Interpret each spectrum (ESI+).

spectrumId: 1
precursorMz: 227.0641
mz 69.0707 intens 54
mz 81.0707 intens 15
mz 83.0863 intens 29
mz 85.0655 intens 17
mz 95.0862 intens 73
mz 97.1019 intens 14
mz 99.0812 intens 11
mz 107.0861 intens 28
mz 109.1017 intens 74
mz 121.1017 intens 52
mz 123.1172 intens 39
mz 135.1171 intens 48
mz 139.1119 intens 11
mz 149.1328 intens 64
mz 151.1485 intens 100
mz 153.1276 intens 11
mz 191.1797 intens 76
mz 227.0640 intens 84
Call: No annotation. RT = 24.3 min

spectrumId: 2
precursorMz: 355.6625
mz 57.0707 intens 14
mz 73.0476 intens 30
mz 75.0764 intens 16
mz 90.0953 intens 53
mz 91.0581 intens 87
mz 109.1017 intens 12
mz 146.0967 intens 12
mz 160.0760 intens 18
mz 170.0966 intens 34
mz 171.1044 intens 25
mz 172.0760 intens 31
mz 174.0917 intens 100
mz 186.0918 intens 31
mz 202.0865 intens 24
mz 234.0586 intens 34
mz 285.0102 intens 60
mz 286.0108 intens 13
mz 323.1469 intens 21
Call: By mass alone: 146.0967 C10H12N+, 109.1017 C8H13+, 57.0707 C4H9+. RT = 24.3 min

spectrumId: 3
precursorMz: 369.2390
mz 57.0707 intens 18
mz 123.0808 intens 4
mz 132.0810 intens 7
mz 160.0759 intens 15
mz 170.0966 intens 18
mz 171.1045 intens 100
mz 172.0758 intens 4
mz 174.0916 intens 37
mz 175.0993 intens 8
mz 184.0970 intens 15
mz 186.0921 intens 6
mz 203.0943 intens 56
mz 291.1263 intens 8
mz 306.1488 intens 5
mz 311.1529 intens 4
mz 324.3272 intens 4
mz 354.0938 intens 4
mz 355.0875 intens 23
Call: Candidate ion formulas, none certain: C19H33N2O5+ (64% of fragment height). By mass alone: 132.0810 C9H10N+, 57.0707 C4H9+. RT = 24.3 min

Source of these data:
Source given for the study: environmental samples
Material: fracking fluid
Method: amino acid targeted analysis
Data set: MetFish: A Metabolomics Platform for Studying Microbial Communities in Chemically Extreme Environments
